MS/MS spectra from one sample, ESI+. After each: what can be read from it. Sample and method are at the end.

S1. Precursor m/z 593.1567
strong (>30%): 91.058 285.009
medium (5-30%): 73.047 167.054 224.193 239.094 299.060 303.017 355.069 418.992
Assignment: Reads as siloxane background ion. Eluted at 0.0 min.

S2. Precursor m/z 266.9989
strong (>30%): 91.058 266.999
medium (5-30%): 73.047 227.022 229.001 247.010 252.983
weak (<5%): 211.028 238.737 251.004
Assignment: Reads as metal adduct ion. Eluted at 0.5 min.

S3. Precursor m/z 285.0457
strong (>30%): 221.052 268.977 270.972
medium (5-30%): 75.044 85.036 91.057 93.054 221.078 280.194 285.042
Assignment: Small ions: 93.054 C3H9O3+, 75.044 C3H7O2+. Eluted at 0.5 min.

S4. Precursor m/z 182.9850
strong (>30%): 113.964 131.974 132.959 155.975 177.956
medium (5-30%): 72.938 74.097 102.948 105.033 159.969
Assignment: Reads as inorganic or metal-containing ion. Eluted at 0.6 min.

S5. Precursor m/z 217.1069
strong (>30%): 98.060 111.044 [C6H7O2+] 155.070 [C8H11O3+ loss of C2H6O2] 173.081 [C8H13O4+ loss of C2H4O] 217.107 [C10H17O5+ (precursor)]
medium (5-30%): 55.055 [C4H7+] 83.050 [C5H7O+] 101.060 [C5H9O2+] 129.055 [C6H9O3+ loss of C4H8O2] 173.014
Assignment: Tentatively Lactone G (AA-DEG), O=C1CCCCC(=O)OCCOCCO1 (C10H16O5, [M+H]+). Eluted at 0.6 min.
Chance of each structure for C10H16O5 [M+H]+: Lactone G (AA-DEG), O=C1CCCCC(=O)OCCOCCO1, p=60% | other, p=40%

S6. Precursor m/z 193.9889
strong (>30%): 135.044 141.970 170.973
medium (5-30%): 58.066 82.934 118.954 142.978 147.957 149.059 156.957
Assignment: Reads as inorganic or metal-containing ion. Eluted at 0.7 min.

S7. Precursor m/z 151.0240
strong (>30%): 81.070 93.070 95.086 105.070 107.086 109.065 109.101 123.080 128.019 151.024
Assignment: Unknown. Eluted at 0.8 min.

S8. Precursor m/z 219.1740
strong (>30%): 219.174 [C15H23O+ (precursor)]
medium (5-30%): 53.039 [C4H5+] 95.049 [C6H7O+] 119.085 [C9H11+] 141.000 195.944 203.143 [C14H19O+ loss of CH4]
weak (<5%): 105.045 121.100 [C9H13+ loss of C6H10O] 194.944
Assignment: Ion C15H23O+, likely [M+H]+ of C15H22O; structure open. Eluted at 0.9 min.

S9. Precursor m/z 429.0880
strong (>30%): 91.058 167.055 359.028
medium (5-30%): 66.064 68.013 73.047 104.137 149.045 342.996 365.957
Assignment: Reads as siloxane background ion. Eluted at 1.0 min.

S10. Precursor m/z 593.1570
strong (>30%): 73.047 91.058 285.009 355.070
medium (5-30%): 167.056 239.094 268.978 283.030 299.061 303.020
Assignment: Reads as siloxane background ion. Eluted at 1.1 min.

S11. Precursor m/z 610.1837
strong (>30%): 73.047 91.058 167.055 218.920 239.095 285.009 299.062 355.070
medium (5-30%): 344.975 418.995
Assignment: Reads as siloxane background ion. Eluted at 1.1 min.

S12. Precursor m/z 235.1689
strong (>30%): 57.070 [C4H9+] 179.106 [C11H15O2+ loss of C4H8] 235.169 [C15H23O2+ (precursor)]
medium (5-30%): 202.520 224.726
weak (<5%): 53.782 70.117 70.477 169.540
Assignment: Likely 3,5-Ditert-butyl-4-hydroxybenzaldehyde, CC(C)(C)c1cc(C=O)cc(C(C)(C)C)c1O (C15H22O2, [M+H]+). Eluted at 1.1 min.
Chance of each structure for C15H22O2 [M+H]+: 3,5-Ditert-butyl-4-hydroxybenzaldehyde, CC(C)(C)c1cc(C=O)cc(C(C)(C)C)c1O, p=88% | 3,5-Di-tert-butylsalicylaldehyde, CC(C)(C)c1cc(C=O)c(O)c(C(C)(C)C)c1, p=6% | other, p=6%

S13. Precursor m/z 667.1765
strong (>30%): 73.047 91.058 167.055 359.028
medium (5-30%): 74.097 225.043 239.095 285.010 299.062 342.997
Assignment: Reads as siloxane background ion. Eluted at 1.4 min.

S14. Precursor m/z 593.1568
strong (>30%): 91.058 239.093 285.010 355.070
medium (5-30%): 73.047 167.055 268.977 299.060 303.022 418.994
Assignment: Reads as siloxane background ion. Eluted at 1.5 min.

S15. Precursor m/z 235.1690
strong (>30%): 57.071 [C4H9+] 179.106 [C11H15O2+ loss of C4H8] 235.169 [C15H23O2+ (precursor)]
medium (5-30%): 59.930 109.054 217.099
Assignment: Tentatively 3,5-Ditert-butyl-4-hydroxybenzaldehyde, CC(C)(C)c1cc(C=O)cc(C(C)(C)C)c1O or a related isomer (C15H22O2, [M+H]+). Eluted at 1.6 min.
Chance of each structure for C15H22O2 [M+H]+: 3,5-Ditert-butyl-4-hydroxybenzaldehyde, CC(C)(C)c1cc(C=O)cc(C(C)(C)C)c1O, p=41% | 3,5-Di-tert-butylsalicylaldehyde, CC(C)(C)c1cc(C=O)c(O)c(C(C)(C)C)c1, p=12% | other, p=47%

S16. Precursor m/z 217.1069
strong (>30%): 111.044 [C6H7O2+] 155.070 [C8H11O3+ loss of C2H6O2] 173.081 [C8H13O4+ loss of C2H4O] 217.107 [C10H17O5+ (precursor)]
medium (5-30%): 55.055 [C4H7+] 83.049 [C5H7O+] 89.060 [C4H9O2+] 101.060 [C5H9O2+] 127.075 [C7H11O2+ loss of C3H6O3] 129.054 [C6H9O3+ loss of C4H8O2]
Assignment: Tentatively Lactone G (AA-DEG), O=C1CCCCC(=O)OCCOCCO1 (C10H16O5, [M+H]+). Eluted at 1.7 min.
Chance of each structure for C10H16O5 [M+H]+: Lactone G (AA-DEG), O=C1CCCCC(=O)OCCOCCO1, p=62% | other, p=38%

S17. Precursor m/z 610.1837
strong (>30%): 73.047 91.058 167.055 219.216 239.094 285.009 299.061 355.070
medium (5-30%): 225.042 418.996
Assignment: Reads as siloxane background ion. Eluted at 1.8 min.

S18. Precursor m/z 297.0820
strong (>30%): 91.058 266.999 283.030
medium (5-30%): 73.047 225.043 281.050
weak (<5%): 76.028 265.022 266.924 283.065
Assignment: Probably not a sample metabolite as such: iron adduct ion, FeC10H25O4S+. Eluted at 1.8 min.

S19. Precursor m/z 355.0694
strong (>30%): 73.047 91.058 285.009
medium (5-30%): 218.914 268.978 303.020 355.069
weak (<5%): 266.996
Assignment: Reads as siloxane background ion. Eluted at 2.0 min.

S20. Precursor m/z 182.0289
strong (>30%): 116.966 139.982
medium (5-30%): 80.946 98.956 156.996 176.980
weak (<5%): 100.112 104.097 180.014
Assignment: Reads as inorganic or metal-containing ion. Eluted at 2.0 min.

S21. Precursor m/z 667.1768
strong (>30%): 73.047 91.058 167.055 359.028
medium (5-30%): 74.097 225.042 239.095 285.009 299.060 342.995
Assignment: Reads as siloxane background ion. Eluted at 2.0 min.

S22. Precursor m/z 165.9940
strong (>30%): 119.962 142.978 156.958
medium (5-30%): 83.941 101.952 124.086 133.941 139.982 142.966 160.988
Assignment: Reads as inorganic or metal-containing ion. Eluted at 2.2 min.

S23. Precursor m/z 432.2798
strong (>30%): 89.060 [C4H9O2+] 133.086 [C6H13O3+]
medium (5-30%): 73.920 91.058 112.930 148.873 177.111 [C8H17O4+]
Assignment: Likely Nonaethylene glycol, OCCOCCOCCOCCOCCOCCOCCOCCOCCO (C18H38O10, [M+NH4]+). Likely class: Organooxygen compounds. Eluted at 2.3 min.
Chance of each structure for C18H38O10 [M+NH4]+: Nonaethylene glycol, OCCOCCOCCOCCOCCOCCOCCOCCOCCO, p=85% | other, p=15%

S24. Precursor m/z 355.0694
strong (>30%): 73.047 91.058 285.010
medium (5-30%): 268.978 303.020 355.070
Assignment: Reads as siloxane background ion. Eluted at 2.4 min.

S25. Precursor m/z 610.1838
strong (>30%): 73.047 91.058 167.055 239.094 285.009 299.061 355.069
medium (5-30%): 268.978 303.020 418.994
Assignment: Reads as siloxane background ion. Eluted at 2.7 min.

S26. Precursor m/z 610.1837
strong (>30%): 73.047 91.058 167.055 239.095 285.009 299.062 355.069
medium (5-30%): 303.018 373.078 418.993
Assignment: Reads as siloxane background ion. Eluted at 3.1 min.

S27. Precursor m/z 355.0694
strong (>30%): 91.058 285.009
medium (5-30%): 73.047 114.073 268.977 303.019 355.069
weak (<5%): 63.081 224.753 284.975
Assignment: Reads as siloxane background ion. Eluted at 3.1 min.

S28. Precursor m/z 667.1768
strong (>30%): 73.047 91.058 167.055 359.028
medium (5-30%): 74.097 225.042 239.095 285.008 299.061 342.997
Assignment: Reads as siloxane background ion. Eluted at 3.2 min.

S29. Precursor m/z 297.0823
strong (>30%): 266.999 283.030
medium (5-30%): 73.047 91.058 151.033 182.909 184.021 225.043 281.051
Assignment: Probably not a sample metabolite as such: iron adduct ion, FeC10H25O4S+. Eluted at 3.5 min.

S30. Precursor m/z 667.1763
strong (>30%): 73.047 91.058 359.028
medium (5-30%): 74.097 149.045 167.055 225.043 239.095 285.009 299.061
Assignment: Reads as siloxane background ion. Eluted at 3.8 min.

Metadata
Acquired on: Q Exactive HF
This injection: method: Q Exactive HF; run type: blank
Study: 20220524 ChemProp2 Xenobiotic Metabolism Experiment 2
